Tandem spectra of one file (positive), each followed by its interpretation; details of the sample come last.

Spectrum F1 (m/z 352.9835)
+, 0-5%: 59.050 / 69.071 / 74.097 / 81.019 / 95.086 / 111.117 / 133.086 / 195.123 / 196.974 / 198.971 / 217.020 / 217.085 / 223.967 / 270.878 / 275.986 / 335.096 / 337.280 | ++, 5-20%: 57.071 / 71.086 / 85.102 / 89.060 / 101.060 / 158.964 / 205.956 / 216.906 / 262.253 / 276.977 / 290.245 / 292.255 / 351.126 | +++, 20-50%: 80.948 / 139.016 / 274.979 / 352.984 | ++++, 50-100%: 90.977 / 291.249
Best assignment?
Reads as inorganic or metal-containing ion. Observed at 70.6 min.

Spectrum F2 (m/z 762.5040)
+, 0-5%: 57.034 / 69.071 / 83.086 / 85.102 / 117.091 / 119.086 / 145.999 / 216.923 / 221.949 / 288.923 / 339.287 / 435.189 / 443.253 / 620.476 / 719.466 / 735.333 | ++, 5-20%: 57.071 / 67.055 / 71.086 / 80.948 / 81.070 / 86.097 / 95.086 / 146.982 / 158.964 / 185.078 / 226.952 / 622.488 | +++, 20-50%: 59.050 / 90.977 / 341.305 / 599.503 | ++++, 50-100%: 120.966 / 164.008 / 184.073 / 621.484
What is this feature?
The ion is C41H74NNaO8P+. Observed at 70.7 min.

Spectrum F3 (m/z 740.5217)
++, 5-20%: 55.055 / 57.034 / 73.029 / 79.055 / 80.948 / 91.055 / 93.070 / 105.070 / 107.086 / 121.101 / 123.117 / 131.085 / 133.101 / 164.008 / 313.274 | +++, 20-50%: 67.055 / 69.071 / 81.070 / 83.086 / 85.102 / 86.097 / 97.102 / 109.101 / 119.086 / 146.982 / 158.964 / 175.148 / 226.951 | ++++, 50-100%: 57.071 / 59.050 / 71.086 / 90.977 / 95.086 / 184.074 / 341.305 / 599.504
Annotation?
Tentative composition C41H75NO8P+. Likely class: Glycerophospholipids. Observed at 70.7 min.
Assigned peaks: 55.055: C4H7+; 57.034: C3H5O+; 57.071: C4H9+; 59.050: C3H7O+; 67.055: C5H7+; 69.071: C5H9+; 71.086: C5H11+; 73.029: C3H5O2+; 79.055: C6H7+; 81.070: C6H9+; 83.086: C6H11+; 85.102: C6H13+; 86.097: C5H12N+; 91.055: C7H7+; 93.070: C7H9+; 95.086: C7H11+; 97.102: C7H13+; 105.070: C8H9+; 107.086: C8H11+; 109.101: C8H13+; 119.086: C9H11+; 121.101: C9H13+; 123.117: C9H15+; 131.085: C10H11+; 133.101: C10H13+; 175.148: C13H19+; 184.074: C5H15NO4P+; 313.274: C19H37O3+; 341.305: C21H41O3+; 599.504: C39H67O4+ loss of C2H8NO4P

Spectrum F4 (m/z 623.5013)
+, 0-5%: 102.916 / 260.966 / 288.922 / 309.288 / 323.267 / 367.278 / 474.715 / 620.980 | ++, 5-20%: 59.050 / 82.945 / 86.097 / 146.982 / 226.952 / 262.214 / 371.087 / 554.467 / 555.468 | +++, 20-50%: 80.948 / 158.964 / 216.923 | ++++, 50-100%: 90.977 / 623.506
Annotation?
Reads as inorganic or metal-containing ion. Observed at 71.4 min.

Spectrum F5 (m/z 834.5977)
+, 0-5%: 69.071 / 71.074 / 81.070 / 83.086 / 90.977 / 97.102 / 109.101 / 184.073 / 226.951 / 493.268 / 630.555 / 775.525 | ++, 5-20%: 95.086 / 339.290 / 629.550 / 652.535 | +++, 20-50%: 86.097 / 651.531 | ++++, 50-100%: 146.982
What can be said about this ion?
Likely formula C46H86NO8P ([M+Na]+, ion C46H86NNaO8P+). Likely class: Glycerophospholipids. Observed at 71.4 min.
Assigned peaks: 81.070: C6H9+; 86.097: C5H12N+; 95.086: C7H11+; 146.982: C2H5NaO4P+; 339.290: C21H39O3+; 629.550: C39H74NaO4+

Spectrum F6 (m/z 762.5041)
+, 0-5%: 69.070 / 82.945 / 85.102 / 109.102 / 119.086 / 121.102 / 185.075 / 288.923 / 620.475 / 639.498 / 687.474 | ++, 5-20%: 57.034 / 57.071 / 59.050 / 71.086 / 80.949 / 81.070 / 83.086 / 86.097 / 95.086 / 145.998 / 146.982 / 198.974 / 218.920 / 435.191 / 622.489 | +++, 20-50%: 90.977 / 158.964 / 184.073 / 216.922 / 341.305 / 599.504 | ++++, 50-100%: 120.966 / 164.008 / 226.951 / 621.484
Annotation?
Tentative composition C41H74NNaO8P+. Observed at 71.7 min.

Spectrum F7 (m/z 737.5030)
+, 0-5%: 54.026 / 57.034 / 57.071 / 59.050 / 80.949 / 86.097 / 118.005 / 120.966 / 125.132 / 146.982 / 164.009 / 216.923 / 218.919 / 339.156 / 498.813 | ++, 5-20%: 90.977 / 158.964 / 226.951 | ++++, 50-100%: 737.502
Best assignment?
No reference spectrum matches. Formula: undetermined. Fragments with one fitting formula: 125.132 C9H17+, 86.097 C5H12N+, 59.050 C3H7O+. Observed at 71.8 min.

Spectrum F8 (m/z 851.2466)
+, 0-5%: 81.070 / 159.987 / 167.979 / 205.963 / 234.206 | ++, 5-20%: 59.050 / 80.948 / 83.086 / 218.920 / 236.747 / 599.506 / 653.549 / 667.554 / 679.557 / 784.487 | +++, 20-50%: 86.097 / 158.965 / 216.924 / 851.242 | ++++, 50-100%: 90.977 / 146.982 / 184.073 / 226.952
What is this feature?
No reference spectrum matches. Formula: undetermined. Fragments with one fitting formula: 86.097 C5H12N+, 83.086 C6H11+. Observed at 72.1 min.

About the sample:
Organism: Vulcanidas insolatus
Instrument: Q Exactive
Preparation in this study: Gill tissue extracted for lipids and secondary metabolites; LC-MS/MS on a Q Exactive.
Material: gill tissue
Study: Bathymodiolus comp
MassIVE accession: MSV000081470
